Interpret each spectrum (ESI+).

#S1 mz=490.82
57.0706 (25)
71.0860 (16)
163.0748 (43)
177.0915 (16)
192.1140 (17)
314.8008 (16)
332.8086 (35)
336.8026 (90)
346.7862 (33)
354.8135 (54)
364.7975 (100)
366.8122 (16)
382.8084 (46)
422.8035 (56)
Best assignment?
Likely inorganic or metal-containing ion. Eluted at 10.8 min.

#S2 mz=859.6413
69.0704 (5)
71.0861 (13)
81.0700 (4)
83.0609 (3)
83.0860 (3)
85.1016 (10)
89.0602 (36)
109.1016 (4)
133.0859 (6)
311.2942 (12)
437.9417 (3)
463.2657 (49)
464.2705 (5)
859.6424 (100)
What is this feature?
Low-mass fragments fit 133.0859 C6H13O3+, 109.1016 C8H13+, 89.0602 C4H9O2+, 85.1016 C6H13+, 83.0860 C6H11+, 83.0609 C4H7N2+, 81.0700 C6H9+, 71.0861 C5H11+, 69.0704 C5H9+. Possible markers: 89.0602 (polyethylene glycol unit). No formula scored well. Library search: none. Eluted at 10.7 min.

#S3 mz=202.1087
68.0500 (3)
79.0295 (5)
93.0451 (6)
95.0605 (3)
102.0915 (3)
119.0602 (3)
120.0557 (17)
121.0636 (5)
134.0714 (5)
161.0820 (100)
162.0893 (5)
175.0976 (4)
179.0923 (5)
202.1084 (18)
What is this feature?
Low-mass fragments fit 134.0714 C7H8N3+, 120.0557 C6H6N3+, 93.0451 C5H5N2+, 79.0295 C4H3N2+. No formula scored well. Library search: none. Eluted at 10.7 min.

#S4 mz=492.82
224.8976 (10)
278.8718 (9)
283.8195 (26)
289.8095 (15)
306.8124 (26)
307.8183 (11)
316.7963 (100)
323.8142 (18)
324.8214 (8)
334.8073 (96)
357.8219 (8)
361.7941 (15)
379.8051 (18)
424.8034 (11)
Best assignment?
Likely inorganic or metal-containing ion. Eluted at 10.7 min.

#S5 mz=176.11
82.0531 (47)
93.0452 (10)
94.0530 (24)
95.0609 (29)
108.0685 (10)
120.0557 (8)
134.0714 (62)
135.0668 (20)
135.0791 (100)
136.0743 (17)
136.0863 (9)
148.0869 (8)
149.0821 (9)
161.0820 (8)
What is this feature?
No formula scored well. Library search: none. Eluted at 10.7 min.

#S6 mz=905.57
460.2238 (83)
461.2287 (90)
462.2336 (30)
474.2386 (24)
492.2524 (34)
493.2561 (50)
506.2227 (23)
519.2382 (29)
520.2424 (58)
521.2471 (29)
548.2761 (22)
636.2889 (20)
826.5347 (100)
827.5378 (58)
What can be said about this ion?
Best ion formula, uncertain: C55H75N4O7+. What was isolated is the M+2 isotope of that ion. Eluted at 10.6 min.

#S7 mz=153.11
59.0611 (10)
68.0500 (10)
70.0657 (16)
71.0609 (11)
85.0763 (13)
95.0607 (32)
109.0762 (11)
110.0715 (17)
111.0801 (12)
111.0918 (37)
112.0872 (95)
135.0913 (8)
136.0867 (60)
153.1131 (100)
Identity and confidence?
Low-mass fragments fit 85.0763 C4H9N2+, 71.0609 C3H7N2+, 70.0657 C4H8N+, 59.0611 C2H7N2+. Possible markers: 70.0657 (proline immonium). No formula scored well. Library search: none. Eluted at 10.6 min.

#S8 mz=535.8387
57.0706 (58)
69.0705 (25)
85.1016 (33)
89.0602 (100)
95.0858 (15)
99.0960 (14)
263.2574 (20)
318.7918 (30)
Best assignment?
Low-mass fragments fit 95.0858 C7H11+, 89.0602 C4H9O2+, 85.1016 C6H13+, 69.0705 C5H9+, 57.0706 C4H9+. Possible markers: 89.0602 (polyethylene glycol unit). No formula scored well. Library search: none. Eluted at 10.6 min.

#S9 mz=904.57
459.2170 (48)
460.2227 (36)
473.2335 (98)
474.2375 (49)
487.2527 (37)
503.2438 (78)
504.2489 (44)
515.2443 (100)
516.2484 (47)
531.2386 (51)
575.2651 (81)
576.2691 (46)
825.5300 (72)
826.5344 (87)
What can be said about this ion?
Best ion formula, uncertain: C55H75N4O7+. What was isolated is the M+1 isotope of that ion. Eluted at 10.8 min.

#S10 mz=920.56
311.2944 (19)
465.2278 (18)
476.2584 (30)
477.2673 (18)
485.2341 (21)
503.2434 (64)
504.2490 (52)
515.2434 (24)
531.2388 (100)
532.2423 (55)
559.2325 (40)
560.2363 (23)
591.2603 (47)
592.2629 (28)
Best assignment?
C55H75N4O8+; most likely C55H74N4O8 as [M+H]+. No structure assigned. What was isolated is the M+1 isotope of that ion. Eluted at 10.7 min.

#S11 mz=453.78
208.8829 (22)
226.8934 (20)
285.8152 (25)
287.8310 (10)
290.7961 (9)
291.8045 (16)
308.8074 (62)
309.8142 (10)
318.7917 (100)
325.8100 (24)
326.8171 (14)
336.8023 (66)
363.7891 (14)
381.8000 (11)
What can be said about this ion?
Likely inorganic or metal-containing ion. Eluted at 10.4 min.

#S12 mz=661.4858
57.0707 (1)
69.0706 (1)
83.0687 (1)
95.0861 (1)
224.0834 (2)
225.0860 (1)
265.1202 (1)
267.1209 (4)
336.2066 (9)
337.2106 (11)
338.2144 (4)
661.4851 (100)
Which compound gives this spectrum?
Low-mass fragments fit 95.0861 C7H11+, 69.0706 C5H9+. No formula scored well. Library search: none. Eluted at 10.6 min.

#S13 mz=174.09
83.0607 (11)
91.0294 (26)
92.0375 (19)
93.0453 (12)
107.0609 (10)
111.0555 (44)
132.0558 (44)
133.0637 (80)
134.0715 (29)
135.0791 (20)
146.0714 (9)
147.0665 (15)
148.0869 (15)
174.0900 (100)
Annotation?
Low-mass fragments fit 146.0714 C8H8N3+, 134.0715 C7H8N3+, 132.0558 C7H6N3+, 107.0609 C6H7N2+. No formula scored well. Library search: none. Eluted at 10.5 min.

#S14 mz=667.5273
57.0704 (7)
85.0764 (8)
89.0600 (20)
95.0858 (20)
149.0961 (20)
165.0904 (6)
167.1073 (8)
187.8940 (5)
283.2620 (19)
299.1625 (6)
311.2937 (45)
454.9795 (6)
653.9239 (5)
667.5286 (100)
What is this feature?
Low-mass fragments fit 167.1073 C10H15O2+, 149.0961 C10H13O+, 95.0858 C7H11+, 89.0600 C4H9O2+, 85.0764 C4H9N2+, 57.0704 C4H9+. Possible markers: 89.0600 (polyethylene glycol unit). No formula scored well. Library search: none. Eluted at 10.7 min.

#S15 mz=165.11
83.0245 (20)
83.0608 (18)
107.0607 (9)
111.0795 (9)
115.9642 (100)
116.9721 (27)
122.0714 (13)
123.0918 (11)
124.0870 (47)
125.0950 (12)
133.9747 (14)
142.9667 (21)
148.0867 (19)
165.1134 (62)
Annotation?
Low-mass fragments fit 83.0608 C4H7N2+. No formula scored well. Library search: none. Eluted at 10.5 min.

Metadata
Sample origin: Euphorbiaceae
MS platform: Q-Exactive Plus
Preparation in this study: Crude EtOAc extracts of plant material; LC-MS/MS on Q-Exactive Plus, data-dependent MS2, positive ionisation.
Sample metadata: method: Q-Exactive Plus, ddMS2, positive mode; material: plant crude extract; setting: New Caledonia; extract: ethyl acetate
Study: New Caledonian Euphorbiaceae part2
